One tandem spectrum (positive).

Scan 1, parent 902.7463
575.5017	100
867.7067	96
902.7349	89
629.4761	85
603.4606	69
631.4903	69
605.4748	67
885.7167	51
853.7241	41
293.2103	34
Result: Ion formula probably C55H100NO8+.
Peak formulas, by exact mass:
293.2103: C18H29O3+
575.5017: C37H67O4+
603.4606: C37H63O6+
605.4748: C37H65O6+
629.4761: C39H65O6+
631.4903: C39H67O6+
867.7067: C55H95O7+ loss of H2O + NH3
885.7167: C55H97O8+ loss of NH3
902.7349: C55H100NO8+ precursor

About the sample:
Sample origin: Homo sapiens
Acquired on: 6545 Q-TOF LC/MS
Run details: dose: 40 uL injection
Dataset: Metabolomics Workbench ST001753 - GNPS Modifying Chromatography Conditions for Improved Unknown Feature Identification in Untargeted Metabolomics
